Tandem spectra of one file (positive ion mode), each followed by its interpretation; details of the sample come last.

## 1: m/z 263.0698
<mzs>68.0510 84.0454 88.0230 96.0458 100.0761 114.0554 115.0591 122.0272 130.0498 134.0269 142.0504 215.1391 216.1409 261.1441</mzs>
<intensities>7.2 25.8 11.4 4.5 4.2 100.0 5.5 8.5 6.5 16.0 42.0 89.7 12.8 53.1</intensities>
<ann>"" "C4H6NO+" "" "" "C5H10NO+" "C5H8NO2+" "" "C3H8NO2S+" "C5H8NO3+" "C4H8NO2S+" "C6H8NO3+" "" "" ""</ann>
Annotation: C9H15N2O5S+; most likely C9H14N2O5S as [M+H]+. No structure assigned. Class: Carboxylic acids and derivatives. Estimated probability 0.82. Retention time: 20 s.
Structure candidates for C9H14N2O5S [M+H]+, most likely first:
O=C(O)C(CS)NCN1C(=O)CCC1C(=O)O (in silico), p=14%
none of these, p=86%

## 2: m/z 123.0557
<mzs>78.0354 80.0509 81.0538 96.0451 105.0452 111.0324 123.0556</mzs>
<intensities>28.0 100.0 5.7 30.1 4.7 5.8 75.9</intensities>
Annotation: Ion formula probably C6H7N2O+. A better scan would help confirm this. Retention time: 20 s.

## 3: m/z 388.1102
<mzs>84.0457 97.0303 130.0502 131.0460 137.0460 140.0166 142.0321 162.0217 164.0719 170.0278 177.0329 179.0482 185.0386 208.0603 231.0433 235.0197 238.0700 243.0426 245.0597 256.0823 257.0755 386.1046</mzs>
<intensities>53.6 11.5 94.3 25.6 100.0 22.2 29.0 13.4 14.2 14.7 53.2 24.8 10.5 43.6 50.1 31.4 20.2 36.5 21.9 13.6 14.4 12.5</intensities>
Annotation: Low-mass fragments fit 137.0460 C5H5N4O+, 130.0502 C5H8NO3+. Retention time: 20 s.

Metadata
Species: Mus musculus
MS platform: impact
Study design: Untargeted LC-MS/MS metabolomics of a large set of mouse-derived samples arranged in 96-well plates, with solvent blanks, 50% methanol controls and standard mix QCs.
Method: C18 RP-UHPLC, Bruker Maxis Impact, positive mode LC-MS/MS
Tags: GNPS, Metabolomics, mus musculus
